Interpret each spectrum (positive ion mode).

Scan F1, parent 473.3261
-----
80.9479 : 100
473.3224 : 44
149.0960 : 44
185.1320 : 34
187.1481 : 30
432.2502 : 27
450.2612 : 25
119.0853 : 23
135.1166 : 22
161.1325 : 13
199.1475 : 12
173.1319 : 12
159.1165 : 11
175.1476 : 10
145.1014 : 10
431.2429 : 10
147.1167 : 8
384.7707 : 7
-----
Ion formula C29H45O5+; adduct and structure open. A better scan would help confirm this. Confidence 0.96. It comes off at 5.2 min.
Peak formulas, by exact mass: m/z 473.3224 precursor; m/z 199.1475 C15H19+; m/z 187.1481 C14H19+; m/z 185.1320 C14H17+; m/z 175.1476 C13H19+; m/z 173.1319 C13H17+; m/z 161.1325 C12H17+; m/z 159.1165 C12H15+; m/z 149.0960 C10H13O+; m/z 147.1167 C11H15+; m/z 145.1014 C11H13+; m/z 135.1166 C10H15+; m/z 119.0853 C9H11+

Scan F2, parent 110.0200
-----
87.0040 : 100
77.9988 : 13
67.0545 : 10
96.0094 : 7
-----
Likely magnesium adduct ion: MgC2H4N3O+. A better scan would help confirm this. Confidence 0.90. It comes off at 5.0 min.

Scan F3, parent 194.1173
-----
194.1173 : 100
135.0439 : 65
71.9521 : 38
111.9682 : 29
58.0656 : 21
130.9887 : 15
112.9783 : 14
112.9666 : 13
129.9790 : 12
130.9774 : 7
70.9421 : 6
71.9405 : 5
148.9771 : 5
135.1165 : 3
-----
C11H16NO2+; most likely C11H16NO2 as [M]+. No structure assigned. It comes off at 4.9 min.

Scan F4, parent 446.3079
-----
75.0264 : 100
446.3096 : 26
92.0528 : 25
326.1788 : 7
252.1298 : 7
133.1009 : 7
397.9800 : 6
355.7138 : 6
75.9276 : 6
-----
Best ion formula, uncertain: C27H44NO2S+. Another ion of the same compound would help confirm this. Confidence 0.67. It comes off at 5.0 min.
Peak formulas, by exact mass: m/z 446.3096 precursor; m/z 133.1009 C10H13+; m/z 92.0528 C3H10NS+; m/z 75.0264 C3H7S+

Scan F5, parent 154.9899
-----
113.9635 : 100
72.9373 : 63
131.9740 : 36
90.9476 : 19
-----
Reads as inorganic or metal-containing ion. Confidence 0.80. It comes off at 5.3 min.

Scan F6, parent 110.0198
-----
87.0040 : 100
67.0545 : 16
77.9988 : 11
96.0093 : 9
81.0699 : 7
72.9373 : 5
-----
Likely magnesium adduct ion: MgC2H4N3O+. A better scan would help confirm this. Confidence 0.90. It comes off at 5.2 min.

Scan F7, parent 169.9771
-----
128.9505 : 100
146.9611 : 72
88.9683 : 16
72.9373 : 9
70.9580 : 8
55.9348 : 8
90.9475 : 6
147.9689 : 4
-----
Reads as inorganic or metal-containing ion. Confidence 0.80. It comes off at 5.9 min.

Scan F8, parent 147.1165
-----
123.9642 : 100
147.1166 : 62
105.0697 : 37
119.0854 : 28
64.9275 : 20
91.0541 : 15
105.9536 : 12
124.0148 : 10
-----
Best ion formula, uncertain: C11H15+. It comes off at 5.2 min.

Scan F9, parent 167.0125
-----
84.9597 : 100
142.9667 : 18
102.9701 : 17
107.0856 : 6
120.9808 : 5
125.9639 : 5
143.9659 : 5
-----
Reads as inorganic or metal-containing ion. Confidence 0.80. It comes off at 5.3 min.

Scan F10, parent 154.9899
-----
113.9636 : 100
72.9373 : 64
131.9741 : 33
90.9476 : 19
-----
Reads as inorganic or metal-containing ion. Confidence 0.80. It comes off at 5.5 min.

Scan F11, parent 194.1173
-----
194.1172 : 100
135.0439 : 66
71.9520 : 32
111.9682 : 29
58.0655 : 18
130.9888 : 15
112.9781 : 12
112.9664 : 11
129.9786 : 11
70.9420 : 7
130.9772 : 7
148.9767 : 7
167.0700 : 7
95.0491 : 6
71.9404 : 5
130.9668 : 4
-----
C11H16NO2+; most likely C11H16NO2 as [M]+. No structure assigned. It comes off at 5.6 min.

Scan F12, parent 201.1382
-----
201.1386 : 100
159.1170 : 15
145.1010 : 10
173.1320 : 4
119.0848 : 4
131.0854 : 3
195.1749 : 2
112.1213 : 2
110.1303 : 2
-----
C13H17N2+; most likely C13H16N2 as [M+H]+. No structure assigned. Confidence 0.86. It comes off at 5.0 min.
Peak formulas, by exact mass: m/z 201.1386 precursor; m/z 159.1170 C12H15+ loss of CH2N2; m/z 145.1010 C11H13+ loss of C2H4N2; m/z 131.0854 C10H11+ loss of C3H6N2; m/z 119.0848 C9H11+ loss of C4H6N2

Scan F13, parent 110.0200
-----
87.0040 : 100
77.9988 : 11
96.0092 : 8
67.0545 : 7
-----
Likely magnesium adduct ion: MgC2H4N3O+. A better scan would help confirm this. Confidence 0.90. It comes off at 5.6 min.

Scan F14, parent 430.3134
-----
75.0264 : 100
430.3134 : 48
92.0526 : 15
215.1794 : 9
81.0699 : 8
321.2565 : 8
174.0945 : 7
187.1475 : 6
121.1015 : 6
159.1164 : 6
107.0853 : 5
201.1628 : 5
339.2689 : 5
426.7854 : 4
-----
C27H44NOS+; most likely C27H47NO3S as [M+H-2H2O]+. No structure assigned. A better scan would help confirm this. Confidence 0.75. It comes off at 5.6 min.
Chance of each structure for C27H47NO3S [M+H-2H2O]+: 0.17 CSCCNC(=O)CCC(C)C1CCC2C3C(O)CC4CC(O)CCC4(C)C3CCC12C; 0.08 CSCCNC(=O)CCC(C)C1CCC2C3CC(O)C4CC(O)CCC4(C)C3CCC12C (in silico); 0.03 CSCCNC(=O)CCC(C)C1CCC2C3CCC4CC(O)CCC4(C)C3CC(O)C12C; 0.72 not listed
Peak formulas, by exact mass: m/z 430.3134 precursor; m/z 339.2689 C24H35O+ loss of C3H9NS; m/z 321.2565 C24H33+; m/z 215.1794 C16H23+; m/z 201.1628 C15H21+; m/z 187.1475 C14H19+; m/z 174.0945 C8H16NOS+; m/z 159.1164 C12H15+; m/z 121.1015 C9H13+; m/z 107.0853 C8H11+; m/z 92.0526 C3H10NS+; m/z 81.0699 C6H9+; m/z 75.0264 C3H7S+

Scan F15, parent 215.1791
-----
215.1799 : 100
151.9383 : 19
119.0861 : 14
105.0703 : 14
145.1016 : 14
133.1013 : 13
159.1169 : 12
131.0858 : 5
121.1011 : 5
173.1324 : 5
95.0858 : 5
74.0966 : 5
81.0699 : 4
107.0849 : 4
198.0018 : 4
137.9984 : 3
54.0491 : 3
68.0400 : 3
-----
Ion formula C16H23+; adduct and structure open. A better scan would help confirm this. Confidence 0.98. It comes off at 5.3 min.
Peak formulas, by exact mass: m/z 215.1799 precursor; m/z 173.1324 C13H17+ loss of C3H6; m/z 159.1169 C12H15+ loss of C4H8; m/z 145.1016 C11H13+ loss of C5H10; m/z 133.1013 C10H13+ loss of C6H10; m/z 131.0858 C10H11+ loss of C6H12; m/z 121.1011 C9H13+ loss of C7H10; m/z 119.0861 C9H11+ loss of C7H12; m/z 107.0849 C8H11+; m/z 105.0703 C8H9+; m/z 95.0858 C7H11+; m/z 81.0699 C6H9+

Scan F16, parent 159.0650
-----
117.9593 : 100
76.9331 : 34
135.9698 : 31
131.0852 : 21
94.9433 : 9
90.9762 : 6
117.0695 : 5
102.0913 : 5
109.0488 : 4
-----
Reads as inorganic or metal-containing ion. Confidence 0.80. It comes off at 5.7 min.

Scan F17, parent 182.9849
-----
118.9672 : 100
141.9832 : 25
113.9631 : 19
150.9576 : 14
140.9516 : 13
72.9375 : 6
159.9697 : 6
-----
Reads as inorganic or metal-containing ion. Confidence 0.80. It comes off at 5.5 min.

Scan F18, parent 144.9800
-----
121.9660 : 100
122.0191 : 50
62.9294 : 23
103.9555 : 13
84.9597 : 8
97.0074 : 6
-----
Reads as inorganic or metal-containing ion. Confidence 0.80. It comes off at 5.7 min.

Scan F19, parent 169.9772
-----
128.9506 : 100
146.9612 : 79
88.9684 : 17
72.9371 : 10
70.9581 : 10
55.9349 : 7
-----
Reads as inorganic or metal-containing ion. Confidence 0.80. It comes off at 5.2 min.

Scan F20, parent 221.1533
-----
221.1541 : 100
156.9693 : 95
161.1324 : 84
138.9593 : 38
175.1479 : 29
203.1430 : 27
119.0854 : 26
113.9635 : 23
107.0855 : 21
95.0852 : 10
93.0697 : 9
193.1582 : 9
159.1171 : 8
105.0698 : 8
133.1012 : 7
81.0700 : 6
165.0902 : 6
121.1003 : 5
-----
C14H21O2+; most likely C14H20O2 as [M+H]+. No structure assigned. Confidence 0.90. It comes off at 5.3 min.
Chance of each structure for C14H20O2 [M+H]+: 0.10 C=C1CCCC2(C)CC3OC(=O)CC3CC12; 0.90 not listed
Peak formulas, by exact mass: m/z 221.1541 precursor; m/z 203.1430 C14H19O+ loss of H2O; m/z 193.1582 C13H21O+ loss of CO; m/z 175.1479 C13H19+ loss of CH2O2; m/z 165.0902 C10H13O2+ loss of C4H8; m/z 161.1324 C12H17+ loss of C2H4O2; m/z 159.1171 C12H15+ loss of C2H6O2; m/z 133.1012 C10H13+ loss of C4H8O2; m/z 121.1003 C9H13+; m/z 119.0854 C9H11+; m/z 107.0855 C8H11+; m/z 105.0698 C8H9+; m/z 95.0852 C7H11+; m/z 93.0697 C7H9+; m/z 81.0700 C6H9+

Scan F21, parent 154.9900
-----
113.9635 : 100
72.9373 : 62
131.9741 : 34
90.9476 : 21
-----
Reads as inorganic or metal-containing ion. Confidence 0.80. It comes off at 5.7 min.

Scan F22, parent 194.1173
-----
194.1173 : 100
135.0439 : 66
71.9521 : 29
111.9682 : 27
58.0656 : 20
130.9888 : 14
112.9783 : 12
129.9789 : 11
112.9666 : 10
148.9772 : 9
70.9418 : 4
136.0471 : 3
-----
C11H16NO2+; most likely C11H16NO2 as [M]+. No structure assigned. It comes off at 5.4 min.

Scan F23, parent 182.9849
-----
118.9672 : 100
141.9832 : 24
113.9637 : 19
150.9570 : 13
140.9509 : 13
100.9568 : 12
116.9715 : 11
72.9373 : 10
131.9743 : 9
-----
Reads as inorganic or metal-containing ion. Confidence 0.80. It comes off at 5.7 min.

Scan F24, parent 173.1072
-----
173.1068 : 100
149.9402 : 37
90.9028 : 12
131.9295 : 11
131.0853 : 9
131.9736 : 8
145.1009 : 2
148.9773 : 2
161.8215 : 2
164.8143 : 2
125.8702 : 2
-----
Reads as inorganic or metal-containing ion. A better scan would help confirm this. Confidence 0.78. It comes off at 5.6 min.

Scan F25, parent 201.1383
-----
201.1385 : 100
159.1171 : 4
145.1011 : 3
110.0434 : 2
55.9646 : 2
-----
C13H17N2+; most likely C13H16N2 as [M+H]+. No structure assigned. Confidence 0.90. It comes off at 5.5 min.
Peak formulas, by exact mass: m/z 201.1385 precursor; m/z 159.1171 C12H15+ loss of CH2N2; m/z 145.1011 C11H13+ loss of C2H4N2

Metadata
Species: Rattus
Instrument: Q Exactive
Preparation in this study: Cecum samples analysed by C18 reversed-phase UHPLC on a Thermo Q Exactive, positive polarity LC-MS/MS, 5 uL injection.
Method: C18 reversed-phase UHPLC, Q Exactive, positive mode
Material: cecum
Data set: SEED - Rat Cecum
Repository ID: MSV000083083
